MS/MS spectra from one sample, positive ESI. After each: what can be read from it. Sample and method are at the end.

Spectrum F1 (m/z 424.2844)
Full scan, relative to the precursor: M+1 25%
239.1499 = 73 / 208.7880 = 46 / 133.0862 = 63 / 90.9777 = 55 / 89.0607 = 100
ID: Tentative composition C22H43KNO4+. This ion alone may not settle the call. tR 3.7 min. Energy setting: 25.

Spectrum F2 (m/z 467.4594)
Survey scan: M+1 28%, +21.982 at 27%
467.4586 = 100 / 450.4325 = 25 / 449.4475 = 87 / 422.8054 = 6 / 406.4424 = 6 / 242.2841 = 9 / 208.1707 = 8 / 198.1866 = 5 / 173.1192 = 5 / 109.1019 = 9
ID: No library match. No confident formula. Low-mass fragments fit 173.1192 C9H17O3+, 109.1019 C8H13+. tR 4.2 min. Energy setting: 25.

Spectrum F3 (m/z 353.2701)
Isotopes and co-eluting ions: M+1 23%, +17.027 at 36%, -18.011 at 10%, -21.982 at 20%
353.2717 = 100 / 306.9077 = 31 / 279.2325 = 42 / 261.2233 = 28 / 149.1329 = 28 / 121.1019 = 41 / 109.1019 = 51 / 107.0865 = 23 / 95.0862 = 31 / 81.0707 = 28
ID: A weak lead: MG 18:3, C21H36O4, [M+H]+. tR 3.2 min. Energy setting: 25.
Annotated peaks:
  81.0707 = C6H9+
  95.0862 = C7H11+
  107.0865 = C8H11+
  109.1019 = C8H13+
  121.1019 = C9H13+
  149.1329 = C11H17+
  261.2233 = C18H29O+ (C3H8O3 lost)
  353.2717 = precursor

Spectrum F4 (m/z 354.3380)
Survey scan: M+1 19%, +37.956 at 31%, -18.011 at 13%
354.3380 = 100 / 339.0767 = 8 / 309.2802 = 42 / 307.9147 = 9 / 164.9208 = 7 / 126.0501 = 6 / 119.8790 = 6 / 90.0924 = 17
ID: Ion C22H44NO2+, likely [M+H]+ of C22H43NO2; structure open. tR 3.9 min. Energy setting: 25.

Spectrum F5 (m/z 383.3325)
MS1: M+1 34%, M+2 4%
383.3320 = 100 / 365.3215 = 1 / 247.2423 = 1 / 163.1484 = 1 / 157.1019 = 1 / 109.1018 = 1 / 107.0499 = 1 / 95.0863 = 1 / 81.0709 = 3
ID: [M+H]+ of C27H42O; best candidate, uncertain: 3,5-cholestadien-7-one, CC(C)CCCC(C)C1CCC2C3C(=O)C=C4C=CCCC4(C)C3CCC12C. tR 4.5 min. Energy setting: 25.
Annotated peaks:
  81.0709 = C6H9+
  95.0863 = C7H11+
  107.0499 = C7H7O+
  109.1018 = C8H13+
  157.1019 = C12H13+
  383.3320 = precursor
Structure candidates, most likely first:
  3,5-cholestadien-7-one, CC(C)CCCC(C)C1CCC2C3C(=O)C=C4C=CCCC4(C)C3CCC12C as [M+H]+ (51%)
  CC(C)CCCC(C)C1CCC2C3=CC=C4CC(=O)CCC4(C)C3CCC21C as [M+H]+ (13%)
  7-Oxocholesterol, CC(C)CCCC(C)C1CCC2C3C(=O)C=C4CC(O)CCC4(C)C3CCC12C as [M+H-H2O]+ (4%)
  CC(C)CCCC(C)C1CCC2C3C(C=O)=C4C=CCCC4(C)C3CCC12C as [M+H]+ (4%)
  something else (28%)

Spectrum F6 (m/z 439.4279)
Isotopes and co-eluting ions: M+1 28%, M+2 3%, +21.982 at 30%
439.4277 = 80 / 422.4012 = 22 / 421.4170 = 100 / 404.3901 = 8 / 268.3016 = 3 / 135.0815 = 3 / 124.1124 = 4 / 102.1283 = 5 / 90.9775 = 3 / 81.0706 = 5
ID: Ion formula C27H55N2O2+; adduct and structure open. tR 4.3 min. Energy setting: 25.

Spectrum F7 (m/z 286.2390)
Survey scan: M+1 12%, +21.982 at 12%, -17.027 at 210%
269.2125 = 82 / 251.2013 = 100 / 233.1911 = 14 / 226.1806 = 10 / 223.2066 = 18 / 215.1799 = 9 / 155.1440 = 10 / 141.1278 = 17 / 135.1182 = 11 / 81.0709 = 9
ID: Ion C16H32NO3+, likely [M+NH4]+ of C16H28O3; structure open. tR 3.7 min. Energy setting: 25.
Annotated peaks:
  81.0709 = C6H9+
  135.1182 = C10H15+ (C6H17NO3 lost)
  141.1278 = C9H17O+ (C7H15NO2 lost)
  155.1440 = C10H19O+ (C6H13NO2 lost)
  223.2066 = C15H27O+ (CH5NO2 lost)
  233.1911 = C16H25O+ (2 H2O + NH3 lost)
  269.2125 = C16H29O3+ (NH3 lost)

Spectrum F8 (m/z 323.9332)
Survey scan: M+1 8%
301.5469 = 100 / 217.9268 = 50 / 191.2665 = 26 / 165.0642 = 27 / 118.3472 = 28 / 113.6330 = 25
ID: Reads as inorganic or metal-containing ion. This scan alone may not settle the call. tR 4.2 min. Energy setting: 25.

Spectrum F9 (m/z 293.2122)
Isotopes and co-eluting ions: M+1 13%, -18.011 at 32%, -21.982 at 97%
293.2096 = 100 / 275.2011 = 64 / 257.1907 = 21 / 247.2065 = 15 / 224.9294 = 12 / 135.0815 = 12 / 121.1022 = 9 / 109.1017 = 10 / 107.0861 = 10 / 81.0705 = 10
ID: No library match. No confident formula. Mass differences fit CH2O2 to 247.2065. Low-mass fragments fit 135.0815 C9H11O+, 121.1022 C9H13+, 109.1017 C8H13+, 107.0861 C8H11+, 81.0705 C6H9+. tR 3.4 min. Energy setting: 25.

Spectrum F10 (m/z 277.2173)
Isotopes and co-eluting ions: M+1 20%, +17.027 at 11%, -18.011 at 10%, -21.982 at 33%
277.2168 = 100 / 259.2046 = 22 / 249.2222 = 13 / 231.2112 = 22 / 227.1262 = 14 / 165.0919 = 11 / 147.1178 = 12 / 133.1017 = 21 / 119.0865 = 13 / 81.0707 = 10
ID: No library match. No confident formula. Mass differences fit CO to 249.2222. Low-mass fragments fit 147.1178 C11H15+, 119.0865 C9H11+, 81.0707 C6H9+. tR 3.4 min. Energy setting: 25.

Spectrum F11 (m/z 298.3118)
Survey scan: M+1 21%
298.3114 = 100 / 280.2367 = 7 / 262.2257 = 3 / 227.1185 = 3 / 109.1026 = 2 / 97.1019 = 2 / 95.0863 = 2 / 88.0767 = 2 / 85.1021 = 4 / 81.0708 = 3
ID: Tentative composition C19H40NO+. This scan alone may not settle the call. tR 3.8 min. Energy setting: 25.

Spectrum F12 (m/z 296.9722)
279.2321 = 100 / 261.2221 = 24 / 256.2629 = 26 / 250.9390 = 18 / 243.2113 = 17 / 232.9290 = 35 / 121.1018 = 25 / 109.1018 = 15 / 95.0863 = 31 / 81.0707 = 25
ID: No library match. No confident formula. Low-mass fragments fit 95.0863 C7H11+, 81.0707 C6H9+. The spectrum may be mixed. tR 3.7 min. Energy setting: 25.

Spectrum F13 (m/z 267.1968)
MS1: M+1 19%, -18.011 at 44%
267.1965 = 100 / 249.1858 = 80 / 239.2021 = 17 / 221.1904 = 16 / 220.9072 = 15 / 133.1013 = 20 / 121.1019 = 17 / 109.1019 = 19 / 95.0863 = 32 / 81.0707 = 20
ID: Ion formula C16H27O3+; adduct and structure open. tR 4.3 min. Energy setting: 25.
Annotated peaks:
  81.0707 = C6H9+ (C10H18O3 lost)
  95.0863 = C7H11+ (C9H16O3 lost)
  109.1019 = C8H13+ (C8H14O3 lost)
  121.1019 = C9H13+ (C7H14O3 lost)
  133.1013 = C10H13+ (C6H14O3 lost)
  239.2021 = C15H27O2+ (CO lost)
  267.1965 = precursor

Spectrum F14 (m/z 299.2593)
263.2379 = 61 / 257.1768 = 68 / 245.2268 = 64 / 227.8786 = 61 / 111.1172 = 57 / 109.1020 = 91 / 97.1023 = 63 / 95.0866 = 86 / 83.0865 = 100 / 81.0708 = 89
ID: Ion C18H35O3+, likely [M+H]+ of C18H34O3; structure open. The spectrum may be mixed. tR 4.2 min. Energy setting: 25.
Annotated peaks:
  81.0708 = C6H9+
  83.0865 = C6H11+
  95.0866 = C7H11+
  97.1023 = C7H13+
  109.1020 = C8H13+ (C10H22O3 lost)
  111.1172 = C8H15+ (C10H20O3 lost)
Structure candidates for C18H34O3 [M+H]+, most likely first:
  FA 18:1+1O, CCCCCCCCC1OC1CCCCCCCC(=O)O (11%)
  10-Oxooctadecanoic acid, CCCCCCCCC(=O)CCCCCCCCC(=O)O (5%)
  12-Oxooctadecanoic acid, CCCCCCC(=O)CCCCCCCCCCC(=O)O (4%)
  something else (80%)

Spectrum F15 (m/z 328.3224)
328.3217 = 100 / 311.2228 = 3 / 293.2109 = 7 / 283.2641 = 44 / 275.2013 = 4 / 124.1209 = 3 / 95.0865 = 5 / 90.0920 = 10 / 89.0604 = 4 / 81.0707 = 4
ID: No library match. No confident formula. Low-mass fragments fit 95.0865 C7H11+, 90.0920 C4H12NO+, 89.0604 C4H9O2+, 81.0707 C6H9+. The spectrum may be mixed. tR 3.6 min. Energy setting: 25.

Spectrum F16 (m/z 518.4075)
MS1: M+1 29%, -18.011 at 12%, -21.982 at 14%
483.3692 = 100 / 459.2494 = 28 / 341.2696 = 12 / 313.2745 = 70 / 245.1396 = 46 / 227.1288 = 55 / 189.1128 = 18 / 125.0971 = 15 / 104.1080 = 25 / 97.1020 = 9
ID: Tentative composition C28H56NO7+. The call may need more than this one scan. tR 3.4 min. Energy setting: 25.

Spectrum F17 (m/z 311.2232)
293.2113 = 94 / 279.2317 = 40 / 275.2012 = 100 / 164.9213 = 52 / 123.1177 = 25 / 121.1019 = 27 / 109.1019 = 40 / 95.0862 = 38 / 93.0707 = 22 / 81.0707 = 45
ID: Ion formula C18H31O4+; adduct and structure open. The spectrum may be mixed. tR 4.0 min. Energy setting: 25.
Annotated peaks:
  81.0707 = C6H9+
  93.0707 = C7H9+
  95.0862 = C7H11+
  109.1019 = C8H13+
  121.1019 = C9H13+ (C9H18O4 lost)
  123.1177 = C9H15+ (C9H16O4 lost)

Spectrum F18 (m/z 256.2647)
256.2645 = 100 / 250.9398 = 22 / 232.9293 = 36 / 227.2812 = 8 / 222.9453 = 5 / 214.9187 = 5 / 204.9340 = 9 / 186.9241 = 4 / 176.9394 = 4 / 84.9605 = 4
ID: Reads as inorganic or metal-containing ion. The spectrum may be mixed. tR 4.5 min. Energy setting: 25.

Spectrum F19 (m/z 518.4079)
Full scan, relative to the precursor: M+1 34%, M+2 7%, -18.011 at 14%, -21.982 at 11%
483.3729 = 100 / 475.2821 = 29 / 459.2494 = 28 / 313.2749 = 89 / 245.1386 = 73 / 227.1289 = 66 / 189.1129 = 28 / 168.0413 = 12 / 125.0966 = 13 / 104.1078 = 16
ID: Tentative composition C28H56NO7+. tR 3.8 min. Energy setting: 25.

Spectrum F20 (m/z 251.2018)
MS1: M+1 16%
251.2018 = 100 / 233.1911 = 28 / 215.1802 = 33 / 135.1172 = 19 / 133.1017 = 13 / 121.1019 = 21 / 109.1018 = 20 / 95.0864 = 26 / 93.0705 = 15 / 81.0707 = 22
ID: Ion formula C16H27O2+; adduct and structure open. tR 4.4 min. Energy setting: 25.
Annotated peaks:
  81.0707 = C6H9+ (C10H18O2 lost)
  93.0705 = C7H9+ (C9H18O2 lost)
  95.0864 = C7H11+ (C9H16O2 lost)
  109.1018 = C8H13+ (C8H14O2 lost)
  121.1019 = C9H13+ (C7H14O2 lost)
  133.1017 = C10H13+ (C6H14O2 lost)
  135.1172 = C10H15+ (C6H12O2 lost)
  233.1911 = C16H25O+ (H2O lost)
  251.2018 = precursor

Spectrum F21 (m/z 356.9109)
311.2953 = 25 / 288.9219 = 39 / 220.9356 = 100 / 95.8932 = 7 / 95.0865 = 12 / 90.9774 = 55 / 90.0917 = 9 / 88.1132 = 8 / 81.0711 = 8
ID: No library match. No confident formula. Low-mass fragments fit 95.0865 C7H11+, 90.0917 C4H12NO+, 88.1132 C5H14N+, 81.0711 C6H9+. tR 3.9 min. Energy setting: 25.

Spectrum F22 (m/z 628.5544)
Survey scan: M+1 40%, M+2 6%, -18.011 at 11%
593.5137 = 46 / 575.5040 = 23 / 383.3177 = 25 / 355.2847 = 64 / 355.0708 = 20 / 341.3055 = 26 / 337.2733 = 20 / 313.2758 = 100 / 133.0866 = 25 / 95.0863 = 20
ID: Ion formula C37H74NO6+; adduct and structure open. This scan alone may not settle the call. tR 3.4 min. Energy setting: 25.

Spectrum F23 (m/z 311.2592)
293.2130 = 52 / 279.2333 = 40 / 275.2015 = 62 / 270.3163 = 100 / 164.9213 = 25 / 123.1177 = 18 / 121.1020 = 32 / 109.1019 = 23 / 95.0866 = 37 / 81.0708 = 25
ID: Tentative composition C19H35O3+. The call may need more than this one scan. The spectrum may be mixed. tR 3.1 min. Energy setting: 25.

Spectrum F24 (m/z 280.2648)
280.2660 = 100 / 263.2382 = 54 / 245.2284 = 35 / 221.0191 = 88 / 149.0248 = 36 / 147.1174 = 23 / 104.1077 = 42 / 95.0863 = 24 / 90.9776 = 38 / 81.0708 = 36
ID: Tentative composition C18H34NO+. The spectrum may be mixed. tR 3.9 min. Energy setting: 25.

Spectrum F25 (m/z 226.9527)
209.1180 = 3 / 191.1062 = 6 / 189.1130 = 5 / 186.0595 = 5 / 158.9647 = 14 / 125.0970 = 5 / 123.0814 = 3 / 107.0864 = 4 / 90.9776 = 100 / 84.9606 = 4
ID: Probably not a sample metabolite as such: salt cluster ion, C3HO4F3Na3+. The spectrum may be mixed. tR 4.5 min. Energy setting: 25.

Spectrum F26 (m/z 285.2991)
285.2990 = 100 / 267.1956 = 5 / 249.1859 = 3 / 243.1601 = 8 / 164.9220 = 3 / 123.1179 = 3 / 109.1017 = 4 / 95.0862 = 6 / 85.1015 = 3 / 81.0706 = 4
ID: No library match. No confident formula. Low-mass fragments fit 85.1015 C6H13+, 81.0706 C6H9+. The spectrum may be mixed. tR 3.3 min. Energy setting: 25.

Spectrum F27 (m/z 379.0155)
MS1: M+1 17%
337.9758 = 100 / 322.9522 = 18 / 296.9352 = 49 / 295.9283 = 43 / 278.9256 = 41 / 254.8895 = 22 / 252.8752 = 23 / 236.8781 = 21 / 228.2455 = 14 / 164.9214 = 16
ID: Reads as inorganic or metal-containing ion. tR 4.5 min. Energy setting: 25.

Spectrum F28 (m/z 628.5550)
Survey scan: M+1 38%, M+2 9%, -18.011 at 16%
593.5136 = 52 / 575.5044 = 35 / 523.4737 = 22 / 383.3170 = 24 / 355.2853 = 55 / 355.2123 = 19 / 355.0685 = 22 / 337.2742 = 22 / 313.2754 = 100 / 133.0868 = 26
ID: Ion formula C37H74NO6+; adduct and structure open. This scan alone may not settle the call. tR 3.9 min. Energy setting: 25.

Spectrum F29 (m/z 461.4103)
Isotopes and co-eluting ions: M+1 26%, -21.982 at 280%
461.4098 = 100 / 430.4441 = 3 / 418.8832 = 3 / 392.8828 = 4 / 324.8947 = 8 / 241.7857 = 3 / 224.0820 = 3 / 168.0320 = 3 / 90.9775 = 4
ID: Ion formula C27H54N2NaO2+; adduct and structure open. This ion alone may not settle the call. tR 4.3 min. Energy setting: 25.

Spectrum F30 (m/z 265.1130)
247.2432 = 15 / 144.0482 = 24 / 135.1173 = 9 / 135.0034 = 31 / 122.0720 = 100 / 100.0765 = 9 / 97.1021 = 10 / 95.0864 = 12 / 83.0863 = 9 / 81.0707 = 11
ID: Tentative composition C12H17N4OS+. The spectrum may be mixed. tR 3.3 min. Energy setting: 25.
Annotated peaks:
  81.0707 = C6H9+ (C6H8N4OS lost)
  83.0863 = C6H11+ (C6H6N4OS lost)
  95.0864 = C7H11+ (C5H6N4OS lost)
  97.1021 = C7H13+ (C5H4N4OS lost)
  100.0765 = C5H10NO+ (C7H7N3S lost)
  122.0720 = C6H8N3+ (C6H9NOS lost)
  135.1173 = C10H15+ (C2H2N4OS lost)
  144.0482 = C6H10NOS+ (C6H7N3 lost)

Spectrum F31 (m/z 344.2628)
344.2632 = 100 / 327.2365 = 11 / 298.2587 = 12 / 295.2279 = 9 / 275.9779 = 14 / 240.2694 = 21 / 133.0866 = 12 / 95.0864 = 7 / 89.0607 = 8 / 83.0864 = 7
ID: Ion C19H38NO2S+, likely [M+H]+ of C19H37NO2S; structure open. The spectrum may be mixed. tR 3.4 min. Energy setting: 25.

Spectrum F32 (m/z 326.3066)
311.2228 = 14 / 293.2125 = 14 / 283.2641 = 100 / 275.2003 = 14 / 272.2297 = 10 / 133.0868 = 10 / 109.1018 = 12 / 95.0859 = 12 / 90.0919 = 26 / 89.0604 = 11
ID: Ion formula C20H40NO2+; adduct and structure open. The spectrum may be mixed. tR 3.5 min. Energy setting: 25.

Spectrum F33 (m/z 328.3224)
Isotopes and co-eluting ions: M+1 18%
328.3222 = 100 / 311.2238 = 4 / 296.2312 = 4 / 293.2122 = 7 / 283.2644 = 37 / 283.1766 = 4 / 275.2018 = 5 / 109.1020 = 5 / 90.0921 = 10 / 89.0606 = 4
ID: Ion formula C20H42NO2+; adduct and structure open. tR 4.1 min. Energy setting: 25.

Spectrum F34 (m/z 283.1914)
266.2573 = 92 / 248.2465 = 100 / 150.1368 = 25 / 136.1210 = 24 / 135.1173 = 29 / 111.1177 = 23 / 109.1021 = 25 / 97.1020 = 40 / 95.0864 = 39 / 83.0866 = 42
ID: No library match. No confident formula. Low-mass fragments fit 111.1177 C8H15+, 109.1021 C8H13+, 97.1020 C7H13+, 95.0864 C7H11+, 83.0866 C6H11+. The spectrum may be mixed. tR 3.1 min. Energy setting: 25.

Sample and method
Organism: Mus musculus
Instrument: Thermo Q Exactive Plus Orbitrap
Material: liver
Method: positive mode, reversed phase C18
Treatment: normal diet
Time: 16 weeks
Genotype: wild type
Sample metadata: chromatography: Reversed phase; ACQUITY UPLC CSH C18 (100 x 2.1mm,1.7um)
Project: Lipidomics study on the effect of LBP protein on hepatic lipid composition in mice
